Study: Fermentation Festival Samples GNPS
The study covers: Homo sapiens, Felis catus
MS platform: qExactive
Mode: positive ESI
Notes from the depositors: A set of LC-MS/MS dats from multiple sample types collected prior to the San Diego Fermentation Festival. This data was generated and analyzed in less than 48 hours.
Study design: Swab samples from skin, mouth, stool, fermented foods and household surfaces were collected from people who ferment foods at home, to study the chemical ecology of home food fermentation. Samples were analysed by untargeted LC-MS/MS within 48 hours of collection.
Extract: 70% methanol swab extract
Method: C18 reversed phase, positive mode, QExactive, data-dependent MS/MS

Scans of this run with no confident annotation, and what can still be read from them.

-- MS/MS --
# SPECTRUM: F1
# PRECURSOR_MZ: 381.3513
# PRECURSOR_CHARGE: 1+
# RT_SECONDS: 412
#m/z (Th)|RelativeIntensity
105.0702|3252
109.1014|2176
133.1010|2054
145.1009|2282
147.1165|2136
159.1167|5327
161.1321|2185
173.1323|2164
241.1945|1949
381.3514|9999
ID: Fragments with one fitting formula: 159.1167 C12H15+, 145.1009 C11H13+, 105.0702 C8H9+.

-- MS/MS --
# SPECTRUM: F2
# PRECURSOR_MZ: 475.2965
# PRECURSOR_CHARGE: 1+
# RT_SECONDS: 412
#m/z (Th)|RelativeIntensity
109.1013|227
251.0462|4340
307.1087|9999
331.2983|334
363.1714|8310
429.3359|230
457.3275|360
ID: Unknown.

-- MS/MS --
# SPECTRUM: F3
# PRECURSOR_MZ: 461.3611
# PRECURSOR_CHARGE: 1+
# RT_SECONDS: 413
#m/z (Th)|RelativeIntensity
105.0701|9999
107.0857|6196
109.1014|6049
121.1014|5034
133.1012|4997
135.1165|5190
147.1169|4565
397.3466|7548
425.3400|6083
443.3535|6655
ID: Fragments with one fitting formula: 109.1014 C8H13+, 107.0857 C8H11+, 105.0701 C8H9+.

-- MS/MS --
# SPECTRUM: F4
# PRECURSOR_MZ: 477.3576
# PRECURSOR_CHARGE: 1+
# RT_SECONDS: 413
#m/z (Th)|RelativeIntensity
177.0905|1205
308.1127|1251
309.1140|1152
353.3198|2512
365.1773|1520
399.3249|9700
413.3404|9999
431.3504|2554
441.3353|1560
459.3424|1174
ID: Not annotated.

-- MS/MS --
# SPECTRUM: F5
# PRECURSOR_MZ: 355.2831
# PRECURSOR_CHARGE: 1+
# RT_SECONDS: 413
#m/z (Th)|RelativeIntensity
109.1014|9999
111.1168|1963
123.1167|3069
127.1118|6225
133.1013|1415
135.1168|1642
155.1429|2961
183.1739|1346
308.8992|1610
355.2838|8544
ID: Fragments with one fitting formula: 127.1118 C8H15O+, 123.1167 C9H15+, 109.1014 C8H13+.

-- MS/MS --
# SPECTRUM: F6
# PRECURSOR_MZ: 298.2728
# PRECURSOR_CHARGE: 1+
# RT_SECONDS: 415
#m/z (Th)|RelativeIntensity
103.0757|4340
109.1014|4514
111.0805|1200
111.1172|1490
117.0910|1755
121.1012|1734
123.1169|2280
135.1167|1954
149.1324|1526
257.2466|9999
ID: Fragments with one fitting formula: 123.1169 C9H15+, 109.1014 C8H13+, 103.0757 C5H11O2+.

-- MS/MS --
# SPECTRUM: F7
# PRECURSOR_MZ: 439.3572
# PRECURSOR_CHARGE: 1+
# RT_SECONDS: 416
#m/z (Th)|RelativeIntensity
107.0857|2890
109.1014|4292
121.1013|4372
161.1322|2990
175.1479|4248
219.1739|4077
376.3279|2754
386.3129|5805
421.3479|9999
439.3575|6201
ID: Fragments with one fitting formula: 161.1322 C12H17+, 109.1014 C8H13+, 107.0857 C8H11+.

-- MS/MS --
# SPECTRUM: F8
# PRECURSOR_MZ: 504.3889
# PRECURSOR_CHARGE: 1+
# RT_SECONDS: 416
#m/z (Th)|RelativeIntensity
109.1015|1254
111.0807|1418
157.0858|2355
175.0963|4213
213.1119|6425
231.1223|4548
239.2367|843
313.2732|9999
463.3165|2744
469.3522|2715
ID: Fragments with one fitting formula: 157.0858 C8H13O3+, 111.0807 C7H11O+, 109.1015 C8H13+.

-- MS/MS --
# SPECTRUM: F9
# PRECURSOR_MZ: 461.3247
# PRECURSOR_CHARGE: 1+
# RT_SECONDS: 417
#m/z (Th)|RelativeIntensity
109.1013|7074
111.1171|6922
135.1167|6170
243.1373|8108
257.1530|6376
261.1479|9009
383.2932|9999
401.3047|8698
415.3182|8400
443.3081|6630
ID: Fragments with one fitting formula: 135.1167 C10H15+, 111.1171 C8H15+, 109.1013 C8H13+.

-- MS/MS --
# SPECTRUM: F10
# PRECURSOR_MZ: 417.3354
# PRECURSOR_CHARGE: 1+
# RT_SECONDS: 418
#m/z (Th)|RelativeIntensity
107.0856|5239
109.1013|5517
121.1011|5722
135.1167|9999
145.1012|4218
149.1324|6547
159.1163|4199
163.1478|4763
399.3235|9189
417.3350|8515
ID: Fragments with one fitting formula: 149.1324 C11H17+, 135.1167 C10H15+, 109.1013 C8H13+.

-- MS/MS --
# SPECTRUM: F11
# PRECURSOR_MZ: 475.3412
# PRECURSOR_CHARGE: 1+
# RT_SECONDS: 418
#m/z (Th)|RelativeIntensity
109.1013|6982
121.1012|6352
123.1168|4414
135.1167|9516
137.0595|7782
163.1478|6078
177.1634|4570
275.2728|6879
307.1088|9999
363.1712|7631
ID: Fragments with one fitting formula: 163.1478 C12H19+, 135.1167 C10H15+, 109.1013 C8H13+.

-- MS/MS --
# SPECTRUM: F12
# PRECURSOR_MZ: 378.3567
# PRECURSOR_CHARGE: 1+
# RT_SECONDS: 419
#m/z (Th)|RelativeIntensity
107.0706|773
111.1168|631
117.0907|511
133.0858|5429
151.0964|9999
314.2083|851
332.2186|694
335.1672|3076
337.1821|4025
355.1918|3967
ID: Fragments with one fitting formula: 151.0964 C6H15O4+, 133.0858 C6H13O3+, 107.0706 C4H11O3+. Often a marker: 133.0858 (polyethylene glycol unit); isomers are possible.

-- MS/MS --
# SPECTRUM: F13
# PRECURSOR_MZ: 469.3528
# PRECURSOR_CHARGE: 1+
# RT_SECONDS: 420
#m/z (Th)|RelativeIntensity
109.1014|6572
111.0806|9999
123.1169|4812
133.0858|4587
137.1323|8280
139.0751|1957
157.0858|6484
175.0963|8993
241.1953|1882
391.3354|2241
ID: Fragments with one fitting formula: 137.1323 C10H17+, 111.0806 C7H11O+, 109.1014 C8H13+.

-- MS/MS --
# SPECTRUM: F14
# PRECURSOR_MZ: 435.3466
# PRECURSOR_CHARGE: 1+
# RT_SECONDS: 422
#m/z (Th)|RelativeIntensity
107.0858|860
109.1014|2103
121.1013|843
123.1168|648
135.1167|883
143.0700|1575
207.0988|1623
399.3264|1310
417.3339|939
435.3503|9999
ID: Fragments with one fitting formula: 143.0700 C7H11O3+, 135.1167 C10H15+, 109.1014 C8H13+.

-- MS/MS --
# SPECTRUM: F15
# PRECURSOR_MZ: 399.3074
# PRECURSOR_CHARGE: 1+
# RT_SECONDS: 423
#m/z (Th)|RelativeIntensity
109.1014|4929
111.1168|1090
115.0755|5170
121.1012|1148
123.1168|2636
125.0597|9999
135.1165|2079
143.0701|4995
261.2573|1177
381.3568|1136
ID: Fragments with one fitting formula: 143.0701 C7H11O3+, 125.0597 C7H9O2+, 115.0755 C6H11O2+.

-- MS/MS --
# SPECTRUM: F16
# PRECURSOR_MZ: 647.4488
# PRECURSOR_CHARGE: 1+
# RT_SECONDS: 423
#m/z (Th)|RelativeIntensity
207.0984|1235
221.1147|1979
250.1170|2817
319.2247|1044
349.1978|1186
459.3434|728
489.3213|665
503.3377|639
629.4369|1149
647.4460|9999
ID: No annotation.

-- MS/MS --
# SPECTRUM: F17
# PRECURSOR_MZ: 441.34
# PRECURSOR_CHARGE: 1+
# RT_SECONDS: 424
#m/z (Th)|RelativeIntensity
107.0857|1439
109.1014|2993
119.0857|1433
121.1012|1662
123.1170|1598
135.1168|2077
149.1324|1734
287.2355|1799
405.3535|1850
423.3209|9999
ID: Ion formula probably C25H46NO5+. What was isolated is the M+1 isotope of that ion. Estimated probability 0.71.

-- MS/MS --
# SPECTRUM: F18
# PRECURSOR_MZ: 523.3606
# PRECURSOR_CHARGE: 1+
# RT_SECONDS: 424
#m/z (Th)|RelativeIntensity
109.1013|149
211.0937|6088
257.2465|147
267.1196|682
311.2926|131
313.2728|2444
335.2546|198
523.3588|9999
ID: No confident match or formula.

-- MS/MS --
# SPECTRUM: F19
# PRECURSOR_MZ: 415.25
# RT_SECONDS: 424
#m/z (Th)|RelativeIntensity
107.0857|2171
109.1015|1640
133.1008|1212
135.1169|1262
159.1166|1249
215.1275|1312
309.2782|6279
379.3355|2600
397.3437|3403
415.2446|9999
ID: Fragments with one fitting formula: 135.1169 C10H15+, 109.1015 C8H13+, 107.0857 C8H11+.

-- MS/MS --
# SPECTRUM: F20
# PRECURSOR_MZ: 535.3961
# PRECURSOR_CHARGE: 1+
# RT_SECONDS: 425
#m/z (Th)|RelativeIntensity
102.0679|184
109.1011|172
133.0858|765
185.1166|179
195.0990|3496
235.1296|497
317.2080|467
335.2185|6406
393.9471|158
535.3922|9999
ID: Fragments with one fitting formula: 133.0858 C6H13O3+.

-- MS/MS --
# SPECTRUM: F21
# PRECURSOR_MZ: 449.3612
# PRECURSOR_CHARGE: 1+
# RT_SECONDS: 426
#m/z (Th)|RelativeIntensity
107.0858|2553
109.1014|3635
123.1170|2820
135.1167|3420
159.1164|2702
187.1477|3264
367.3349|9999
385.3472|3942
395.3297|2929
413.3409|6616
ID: Fragments with one fitting formula: 135.1167 C10H15+, 123.1170 C9H15+, 109.1014 C8H13+.

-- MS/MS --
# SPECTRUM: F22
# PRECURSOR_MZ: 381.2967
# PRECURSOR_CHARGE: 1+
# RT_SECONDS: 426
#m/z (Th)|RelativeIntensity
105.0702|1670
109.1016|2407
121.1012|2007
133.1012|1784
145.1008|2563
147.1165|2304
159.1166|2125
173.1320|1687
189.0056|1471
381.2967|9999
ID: Fragments with one fitting formula: 147.1165 C11H15+, 145.1008 C11H13+, 109.1016 C8H13+.

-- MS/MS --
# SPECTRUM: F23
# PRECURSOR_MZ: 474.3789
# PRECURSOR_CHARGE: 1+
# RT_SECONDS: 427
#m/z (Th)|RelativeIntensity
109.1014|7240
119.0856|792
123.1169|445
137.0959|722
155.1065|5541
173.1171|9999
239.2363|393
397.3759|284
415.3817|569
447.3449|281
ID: Fragments with one fitting formula: 173.1171 C9H17O3+, 155.1065 C9H15O2+, 109.1014 C8H13+.

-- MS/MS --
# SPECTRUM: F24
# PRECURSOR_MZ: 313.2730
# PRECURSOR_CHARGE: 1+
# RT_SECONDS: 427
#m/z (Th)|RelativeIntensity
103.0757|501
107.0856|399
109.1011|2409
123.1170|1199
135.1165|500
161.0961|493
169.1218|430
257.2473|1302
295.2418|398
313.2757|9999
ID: Fragments with one fitting formula: 123.1170 C9H15+, 109.1011 C8H13+, 103.0757 C5H11O2+.

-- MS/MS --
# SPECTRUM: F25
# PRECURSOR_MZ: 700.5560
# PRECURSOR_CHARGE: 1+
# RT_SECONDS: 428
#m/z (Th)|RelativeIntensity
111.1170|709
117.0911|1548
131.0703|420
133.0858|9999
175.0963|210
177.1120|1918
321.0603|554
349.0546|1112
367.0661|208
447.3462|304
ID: Fragments with one fitting formula: 133.0858 C6H13O3+, 117.0911 C6H13O2+, 111.1170 C8H15+. Often a marker: 133.0858 (polyethylene glycol unit); isomers are possible.

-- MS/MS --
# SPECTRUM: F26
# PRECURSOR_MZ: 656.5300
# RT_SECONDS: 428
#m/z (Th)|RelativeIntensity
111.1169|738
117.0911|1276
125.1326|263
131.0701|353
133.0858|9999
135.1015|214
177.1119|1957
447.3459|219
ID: Fragments with one fitting formula: 133.0858 C6H13O3+, 117.0911 C6H13O2+, 111.1169 C8H15+. Often a marker: 133.0858 (polyethylene glycol unit); isomers are possible.

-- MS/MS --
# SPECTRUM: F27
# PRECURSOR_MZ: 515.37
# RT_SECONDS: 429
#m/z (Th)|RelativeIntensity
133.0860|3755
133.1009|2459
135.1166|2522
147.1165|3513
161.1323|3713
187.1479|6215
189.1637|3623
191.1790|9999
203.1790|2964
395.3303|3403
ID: Fragments with one fitting formula: 161.1323 C12H17+, 147.1165 C11H15+, 133.0860 C6H13O3+. Often a marker: 133.0860 (polyethylene glycol unit); isomers are possible.

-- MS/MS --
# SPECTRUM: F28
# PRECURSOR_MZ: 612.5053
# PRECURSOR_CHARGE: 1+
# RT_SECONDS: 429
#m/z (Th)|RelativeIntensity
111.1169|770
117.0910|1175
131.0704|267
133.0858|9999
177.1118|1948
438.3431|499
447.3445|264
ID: Fragments with one fitting formula: 133.0858 C6H13O3+, 117.0910 C6H13O2+, 111.1169 C8H15+. Often a marker: 133.0858 (polyethylene glycol unit); isomers are possible.

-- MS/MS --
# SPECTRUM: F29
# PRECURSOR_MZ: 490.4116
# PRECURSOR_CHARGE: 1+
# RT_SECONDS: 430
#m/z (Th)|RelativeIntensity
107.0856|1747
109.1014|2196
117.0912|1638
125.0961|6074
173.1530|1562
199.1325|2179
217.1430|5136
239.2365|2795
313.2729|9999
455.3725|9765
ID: Fragments with one fitting formula: 125.0961 C8H13O+, 109.1014 C8H13+, 107.0856 C8H11+.

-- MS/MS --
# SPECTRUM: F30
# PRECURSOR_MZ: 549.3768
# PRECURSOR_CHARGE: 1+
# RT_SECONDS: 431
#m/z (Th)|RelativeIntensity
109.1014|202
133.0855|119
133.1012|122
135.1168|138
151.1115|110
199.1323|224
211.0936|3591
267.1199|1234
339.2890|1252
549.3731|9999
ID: Fragments with one fitting formula: 109.1014 C8H13+.

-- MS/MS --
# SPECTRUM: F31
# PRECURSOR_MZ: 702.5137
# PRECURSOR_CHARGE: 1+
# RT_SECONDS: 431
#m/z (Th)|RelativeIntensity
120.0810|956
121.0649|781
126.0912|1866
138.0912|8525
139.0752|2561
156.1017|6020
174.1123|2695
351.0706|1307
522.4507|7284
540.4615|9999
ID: Fragments with one fitting formula: 174.1123 C8H16NO3+, 156.1017 C8H14NO2+, 138.0912 C8H12NO+.

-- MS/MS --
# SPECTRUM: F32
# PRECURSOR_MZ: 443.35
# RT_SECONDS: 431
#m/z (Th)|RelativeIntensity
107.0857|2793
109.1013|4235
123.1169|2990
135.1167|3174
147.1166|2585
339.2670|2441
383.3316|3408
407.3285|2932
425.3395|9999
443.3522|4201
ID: Fragments with one fitting formula: 135.1167 C10H15+, 123.1169 C9H15+, 109.1013 C8H13+.

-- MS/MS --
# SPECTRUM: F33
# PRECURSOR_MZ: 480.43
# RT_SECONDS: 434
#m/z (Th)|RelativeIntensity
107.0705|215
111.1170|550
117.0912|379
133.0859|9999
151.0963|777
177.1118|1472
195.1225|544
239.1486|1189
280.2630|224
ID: Fragments with one fitting formula: 151.0963 C6H15O4+, 133.0859 C6H13O3+, 111.1170 C8H15+. Often a marker: 133.0859 (polyethylene glycol unit); isomers are possible.

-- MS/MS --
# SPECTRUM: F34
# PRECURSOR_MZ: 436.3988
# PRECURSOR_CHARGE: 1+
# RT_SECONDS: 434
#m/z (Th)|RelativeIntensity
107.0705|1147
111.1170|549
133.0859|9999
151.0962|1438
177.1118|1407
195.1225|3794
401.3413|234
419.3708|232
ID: Fragments with one fitting formula: 133.0859 C6H13O3+, 111.1170 C8H15+, 107.0705 C4H11O3+. Often a marker: 133.0859 (polyethylene glycol unit); isomers are possible.
